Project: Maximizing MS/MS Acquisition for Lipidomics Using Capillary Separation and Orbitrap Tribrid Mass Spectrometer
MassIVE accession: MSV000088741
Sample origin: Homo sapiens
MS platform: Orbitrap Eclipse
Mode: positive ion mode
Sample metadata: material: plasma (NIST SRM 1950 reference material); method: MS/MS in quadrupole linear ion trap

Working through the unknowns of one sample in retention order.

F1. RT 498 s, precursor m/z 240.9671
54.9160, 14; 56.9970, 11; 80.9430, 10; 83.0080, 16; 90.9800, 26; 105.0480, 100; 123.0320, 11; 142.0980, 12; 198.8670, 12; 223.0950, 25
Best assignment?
Probably not a sample metabolite as such: salt cluster ion, C4H3O4F3Na3+. A better scan would help confirm this.

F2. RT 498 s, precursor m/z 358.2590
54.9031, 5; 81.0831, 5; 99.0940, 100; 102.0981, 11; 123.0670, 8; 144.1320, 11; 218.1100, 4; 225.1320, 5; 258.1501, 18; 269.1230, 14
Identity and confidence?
Tentative composition C19H36NO5+. A better scan would help confirm this. Much of the strong signal is not assigned to this ion.

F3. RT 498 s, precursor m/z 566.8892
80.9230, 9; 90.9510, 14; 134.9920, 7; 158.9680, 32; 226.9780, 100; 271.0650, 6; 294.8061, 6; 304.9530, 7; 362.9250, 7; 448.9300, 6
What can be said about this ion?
Likely inorganic or metal-containing ion.

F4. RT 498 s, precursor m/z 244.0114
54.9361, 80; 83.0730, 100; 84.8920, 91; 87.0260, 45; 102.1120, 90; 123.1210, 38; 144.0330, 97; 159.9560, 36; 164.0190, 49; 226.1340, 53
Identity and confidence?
No formula scored well. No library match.

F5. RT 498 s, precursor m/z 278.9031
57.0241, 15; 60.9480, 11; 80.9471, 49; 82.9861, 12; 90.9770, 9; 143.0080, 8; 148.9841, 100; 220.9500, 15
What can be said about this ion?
Likely inorganic or metal-containing ion.

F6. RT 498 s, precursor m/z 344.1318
80.9221, 14; 86.0400, 5; 102.0620, 10; 123.1160, 14 (C9H15+); 143.0760, 6; 144.0650, 18 (C6H10NO3+); 164.0590, 11; 203.0690, 100 (C12H11O3+ (loss of C7H11NS)); 225.9670, 7; 327.1601, 6
What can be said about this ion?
Tentative composition C19H22NO3S+.

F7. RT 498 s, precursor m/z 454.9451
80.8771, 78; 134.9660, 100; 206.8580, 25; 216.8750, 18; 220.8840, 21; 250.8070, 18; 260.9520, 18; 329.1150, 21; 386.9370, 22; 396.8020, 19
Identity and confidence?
Likely inorganic or metal-containing ion.

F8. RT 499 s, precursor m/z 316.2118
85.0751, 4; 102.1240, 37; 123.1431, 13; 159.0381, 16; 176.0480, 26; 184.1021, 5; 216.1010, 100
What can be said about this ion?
Composition C16H30NO5+; not identified further. A better scan would help confirm this.

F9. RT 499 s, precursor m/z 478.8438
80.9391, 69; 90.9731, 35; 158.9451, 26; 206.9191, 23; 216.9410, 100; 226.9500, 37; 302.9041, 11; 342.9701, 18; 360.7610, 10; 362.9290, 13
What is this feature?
Likely inorganic or metal-containing ion.

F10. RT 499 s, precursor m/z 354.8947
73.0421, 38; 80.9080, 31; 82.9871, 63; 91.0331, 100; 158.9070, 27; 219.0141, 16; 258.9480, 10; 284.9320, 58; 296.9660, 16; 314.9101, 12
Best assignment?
Likely inorganic or metal-containing ion.

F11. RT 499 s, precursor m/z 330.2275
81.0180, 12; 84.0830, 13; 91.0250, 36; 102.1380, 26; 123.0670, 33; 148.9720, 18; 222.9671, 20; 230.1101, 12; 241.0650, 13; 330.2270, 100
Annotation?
Tentative composition C17H32NO5+. A better scan would help confirm this.

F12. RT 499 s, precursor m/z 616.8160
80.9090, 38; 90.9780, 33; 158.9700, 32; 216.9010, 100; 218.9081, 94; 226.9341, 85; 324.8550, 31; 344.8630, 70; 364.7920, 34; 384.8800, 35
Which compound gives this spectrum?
Likely inorganic or metal-containing ion.

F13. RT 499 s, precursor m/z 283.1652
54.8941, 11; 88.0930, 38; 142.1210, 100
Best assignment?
Tentative composition C14H23N2O4+. A better scan would help confirm this. Much of the strong signal is not assigned to this ion.

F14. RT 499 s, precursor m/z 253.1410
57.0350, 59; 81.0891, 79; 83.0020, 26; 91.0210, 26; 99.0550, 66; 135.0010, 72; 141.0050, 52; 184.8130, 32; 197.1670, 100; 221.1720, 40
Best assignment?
No formula scored well. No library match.

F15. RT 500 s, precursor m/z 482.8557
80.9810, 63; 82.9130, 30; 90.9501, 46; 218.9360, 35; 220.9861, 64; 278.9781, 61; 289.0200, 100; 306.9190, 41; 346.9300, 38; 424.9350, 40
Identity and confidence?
Likely inorganic or metal-containing ion.

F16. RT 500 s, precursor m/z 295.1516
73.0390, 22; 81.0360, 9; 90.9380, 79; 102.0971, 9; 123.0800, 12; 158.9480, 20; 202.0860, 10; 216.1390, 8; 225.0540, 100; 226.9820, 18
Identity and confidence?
No formula scored well. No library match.

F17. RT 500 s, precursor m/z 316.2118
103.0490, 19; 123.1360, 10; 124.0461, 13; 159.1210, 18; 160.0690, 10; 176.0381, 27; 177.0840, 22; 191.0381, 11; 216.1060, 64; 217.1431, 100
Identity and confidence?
Tentative composition C16H30NO5+. Much of the strong signal is not assigned to this ion.

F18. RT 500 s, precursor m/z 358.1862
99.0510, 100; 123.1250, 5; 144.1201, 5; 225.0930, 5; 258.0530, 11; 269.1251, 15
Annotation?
Composition C17H28NO7+; not identified further. A better scan would help confirm this. Much of the strong signal is not assigned to this ion.

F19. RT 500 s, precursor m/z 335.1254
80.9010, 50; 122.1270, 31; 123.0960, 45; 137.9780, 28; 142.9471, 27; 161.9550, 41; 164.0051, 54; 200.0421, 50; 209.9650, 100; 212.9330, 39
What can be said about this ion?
No formula scored well. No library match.

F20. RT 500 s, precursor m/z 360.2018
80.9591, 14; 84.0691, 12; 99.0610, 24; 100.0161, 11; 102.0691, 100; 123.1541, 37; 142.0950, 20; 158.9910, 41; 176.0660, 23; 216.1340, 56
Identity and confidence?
Composition C17H30NO7+; not identified further. A better scan would help confirm this. Much of the strong signal is not assigned to this ion.

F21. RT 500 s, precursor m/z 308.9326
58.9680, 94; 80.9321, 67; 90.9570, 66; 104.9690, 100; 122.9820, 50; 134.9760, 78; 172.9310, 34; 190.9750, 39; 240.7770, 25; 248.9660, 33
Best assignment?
Likely inorganic or metal-containing ion.

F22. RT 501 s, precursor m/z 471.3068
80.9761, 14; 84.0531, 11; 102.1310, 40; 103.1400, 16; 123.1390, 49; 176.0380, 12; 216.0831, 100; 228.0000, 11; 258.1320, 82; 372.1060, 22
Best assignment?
No formula scored well. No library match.

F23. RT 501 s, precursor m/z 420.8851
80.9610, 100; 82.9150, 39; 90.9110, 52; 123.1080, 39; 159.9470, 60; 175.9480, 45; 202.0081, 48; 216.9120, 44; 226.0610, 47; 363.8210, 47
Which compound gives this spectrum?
Likely inorganic or metal-containing ion.

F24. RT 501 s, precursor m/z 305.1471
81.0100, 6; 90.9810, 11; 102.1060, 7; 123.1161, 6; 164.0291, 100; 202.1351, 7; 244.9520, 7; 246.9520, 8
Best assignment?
Composition C14H22N2NaO4+; not identified further. A better scan would help confirm this. Much of the strong signal is not assigned to this ion.

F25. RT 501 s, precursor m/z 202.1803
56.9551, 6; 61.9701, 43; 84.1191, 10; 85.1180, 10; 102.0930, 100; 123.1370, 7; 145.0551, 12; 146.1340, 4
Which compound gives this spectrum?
Tentative composition C11H24NO2+. Much of the strong signal is not assigned to this ion.

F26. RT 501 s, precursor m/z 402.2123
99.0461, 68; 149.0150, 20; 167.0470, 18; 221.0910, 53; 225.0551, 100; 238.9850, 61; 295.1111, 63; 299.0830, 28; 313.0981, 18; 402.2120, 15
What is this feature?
Tentative composition C19H32NO8+. A better scan would help confirm this. Much of the strong signal is not assigned to this ion.

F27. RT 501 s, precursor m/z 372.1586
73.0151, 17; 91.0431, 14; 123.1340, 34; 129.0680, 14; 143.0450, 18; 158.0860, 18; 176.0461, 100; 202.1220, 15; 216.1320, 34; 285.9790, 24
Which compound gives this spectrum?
Composition C19H23ClN5O+; not identified further. A better scan would help confirm this.

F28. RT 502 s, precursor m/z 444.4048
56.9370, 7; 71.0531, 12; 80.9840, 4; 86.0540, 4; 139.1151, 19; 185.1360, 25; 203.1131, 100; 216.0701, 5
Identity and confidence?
Tentative composition C26H54NO4+. A better scan would help confirm this. Much of the strong signal is not assigned to this ion.

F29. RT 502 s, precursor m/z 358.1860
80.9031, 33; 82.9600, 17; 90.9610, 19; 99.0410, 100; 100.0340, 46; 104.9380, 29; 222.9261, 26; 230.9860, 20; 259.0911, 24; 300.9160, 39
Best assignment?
Tentative composition C17H28NO7+. Much of the strong signal is not assigned to this ion.

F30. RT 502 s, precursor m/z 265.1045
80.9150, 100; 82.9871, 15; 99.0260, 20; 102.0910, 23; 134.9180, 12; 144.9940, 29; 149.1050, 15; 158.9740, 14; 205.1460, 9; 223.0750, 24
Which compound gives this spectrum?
No formula scored well. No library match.

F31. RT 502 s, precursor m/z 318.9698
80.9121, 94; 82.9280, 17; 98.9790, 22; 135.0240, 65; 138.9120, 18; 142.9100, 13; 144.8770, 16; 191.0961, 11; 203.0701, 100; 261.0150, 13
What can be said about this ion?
Likely inorganic or metal-containing ion. A better scan would help confirm this.

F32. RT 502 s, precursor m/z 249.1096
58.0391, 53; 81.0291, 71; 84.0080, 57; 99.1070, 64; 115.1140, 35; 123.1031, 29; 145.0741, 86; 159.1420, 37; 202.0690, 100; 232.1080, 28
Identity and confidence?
Tentative composition C12H18NaO4+. A better scan would help confirm this. Much of the strong signal is not assigned to this ion.

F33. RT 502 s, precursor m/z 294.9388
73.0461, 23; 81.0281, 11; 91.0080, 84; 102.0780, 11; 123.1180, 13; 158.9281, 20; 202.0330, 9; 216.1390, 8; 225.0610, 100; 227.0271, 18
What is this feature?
Probably not a sample metabolite as such: salt cluster ion, C4O4F6Na3+. A better scan would help confirm this.

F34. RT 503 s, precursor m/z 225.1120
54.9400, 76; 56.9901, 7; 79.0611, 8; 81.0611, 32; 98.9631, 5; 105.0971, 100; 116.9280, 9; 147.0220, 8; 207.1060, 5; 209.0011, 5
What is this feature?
Composition C12H17O4+; not identified further. A better scan would help confirm this.
